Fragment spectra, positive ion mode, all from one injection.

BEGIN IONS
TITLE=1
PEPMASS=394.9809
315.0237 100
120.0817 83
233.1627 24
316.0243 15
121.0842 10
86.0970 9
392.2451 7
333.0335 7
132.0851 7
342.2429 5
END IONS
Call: Mass differences fit SO3 to 315.0237. By mass alone: 120.0817 C8H10N+, 86.0970 C5H12N+. Often a marker: 120.0817 (phenylalanine immonium); isomers are possible. Tentative formulas, best first: C14H12BrN4O3S+ (score 0.12, explains 56%). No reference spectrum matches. It comes off at 3.8 min.

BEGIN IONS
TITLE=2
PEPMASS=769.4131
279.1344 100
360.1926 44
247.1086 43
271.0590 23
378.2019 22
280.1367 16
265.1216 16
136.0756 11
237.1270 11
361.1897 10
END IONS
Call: No formula scored well. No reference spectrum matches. It comes off at 3.9 min.

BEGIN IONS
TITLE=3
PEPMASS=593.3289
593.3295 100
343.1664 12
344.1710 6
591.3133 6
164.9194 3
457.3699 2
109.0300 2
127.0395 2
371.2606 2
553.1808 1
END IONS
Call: Ion formula probably C30H50NaO10+. Another ion of the same compound would help confirm this. It comes off at 4.5 min.

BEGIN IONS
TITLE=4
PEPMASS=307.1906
151.0758 100 C9H11O2+ (loss of C9H16O2)
95.0870 16
152.0759 16
123.0818 7 C8H11O+ (loss of C10H16O3)
193.0939 6
91.0551 6 C7H7+
145.1010 5 C11H13+ (loss of C7H14O4)
305.1650 5
191.1064 5 C12H15O2+ (loss of C6H12O2)
END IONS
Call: [M+H]+ of C18H26O4; best candidate, uncertain: 5'-Carboxy-gamma-chromanol, Cc1c(O)cc2c(c1C)OC(C)(CCCC(C)C(=O)O)CC2. It comes off at 4.6 min.
Structure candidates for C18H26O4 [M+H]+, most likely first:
  0.58 5'-Carboxy-gamma-chromanol, Cc1c(O)cc2c(c1C)OC(C)(CCCC(C)C(=O)O)CC2
  0.03 Cc1cc(O)c(C)c2c1OC(C)(CCCC(C)C(=O)O)CC2 (in silico)
  0.39 other

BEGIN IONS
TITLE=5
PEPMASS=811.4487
437.3416 100 C30H45O2+
455.3514 65 C30H47O3+
438.3444 30
141.0185 26 C6H5O4+
419.3312 25 C30H43O+
456.3556 24
163.0609 17 C6H11O5+
261.1845 16
613.3778 10 C36H53O8+ (loss of C6H14O7)
289.2163 9 C19H29O2+
END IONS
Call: Tentatively CC1(C)CCC2(C(=O)O)CCC3(C)C(=CCC4C5(C)CCC(OC6OC(C(=O)O)C(O)C(O)C6OC6OC(CO)C(O)C(O)C6O)C(C)(CO)C5CCC43C)C2C1 or a related isomer (C42H66O15, [M+H]+). It comes off at 4.9 min.
Structure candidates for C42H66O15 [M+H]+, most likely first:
  0.08 Azukisaponin III, CC1(C(=O)O)CCC2(C)CCC3(C)C(=CCC4C5(C)CCC(OC6OC(C(=O)O)C(O)C(O)C6OC6OC(CO)C(O)C(O)C6O)C(C)(CO)C5CCC43C)C2C1
  0.05 Spinasaponin B, CC1(C)CCC2(C(=O)O)CCC3(C)C(=CCC4C5(C)CCC(OC6OC(C(=O)O)C(O)C(OC7OC(CO)C(O)C(O)C7O)C6O)C(C)(CO)C5CCC43C)C2C1
  0.03 CC1(C)CCC2(C(=O)O)CCC3(C)C(=CCC4C5(C)CCC(OC6OC(C(=O)O)C(O)C(O)C6OC6OC(CO)C(O)C(O)C6O)C(C)(CO)C5CCC43C)C2C1
  0.84 other

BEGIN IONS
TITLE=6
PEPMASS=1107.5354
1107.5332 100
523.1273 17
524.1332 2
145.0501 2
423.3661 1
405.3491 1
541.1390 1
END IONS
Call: Ion formula probably C54H84NaO22+. It comes off at 5.5 min.

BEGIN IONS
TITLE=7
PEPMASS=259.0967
229.0500 100 C13H9O4+ (loss of C2H6)
259.0976 45 C15H15O4+ (precursor)
205.0519 18
227.0737 13
189.0538 12
177.0524 10
226.0627 10 C14H10O3+•
216.0794 9
244.0739 9
203.0338 9 C11H7O4+ (loss of C4H8)
END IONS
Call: Ion formula probably C15H15O4+. This spectrum alone may not be enough to confirm it. It comes off at 5.9 min.

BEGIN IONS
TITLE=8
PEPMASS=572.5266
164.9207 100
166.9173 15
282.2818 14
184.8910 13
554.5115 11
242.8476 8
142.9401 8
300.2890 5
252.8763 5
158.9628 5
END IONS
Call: Ion formula probably C34H70NO5+. Much of the strong signal is not assigned to this ion. It comes off at 9.2 min.

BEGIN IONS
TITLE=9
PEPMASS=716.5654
538.5188 100 C34H68NO3+ (loss of C6H10O6)
556.5284 57
539.5229 37
282.2819 31
536.5029 31
284.2939 26
520.5093 20 C34H66NO2+ (loss of C6H12O7)
300.2932 17
318.3014 13 C18H40NO3+
537.5035 12
END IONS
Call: Probably HexCer 34:1;O3, C40H77NO9, as [M+H]+. It comes off at 9.4 min.

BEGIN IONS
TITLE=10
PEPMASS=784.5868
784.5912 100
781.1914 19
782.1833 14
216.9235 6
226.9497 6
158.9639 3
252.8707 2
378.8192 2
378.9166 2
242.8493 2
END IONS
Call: Ion formula probably C44H83NO8P+. It comes off at 9.8 min.

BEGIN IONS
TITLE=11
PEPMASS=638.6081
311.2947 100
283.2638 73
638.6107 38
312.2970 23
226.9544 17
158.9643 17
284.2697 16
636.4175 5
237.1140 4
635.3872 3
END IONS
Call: Tentative formulas, best first: C40H80NO4+ (score 0.45, explains 37%). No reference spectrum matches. It comes off at 11.8 min.

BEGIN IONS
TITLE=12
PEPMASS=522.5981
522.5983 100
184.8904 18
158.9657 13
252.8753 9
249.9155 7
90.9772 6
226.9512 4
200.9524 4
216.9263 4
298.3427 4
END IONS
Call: Likely inorganic or metal-containing ion. It comes off at 12.1 min.

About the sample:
Organism or sample type: Mus musculus
Acquired on: maXis
Treatment: Salmonella infection
Time: day 11
Extract: 50% methanol
Material: feces
Method: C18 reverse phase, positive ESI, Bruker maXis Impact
Sex: male
Health: unhealthy (Salmonella infected)
Project: SEED - Mouse Fecal Samples
Accession: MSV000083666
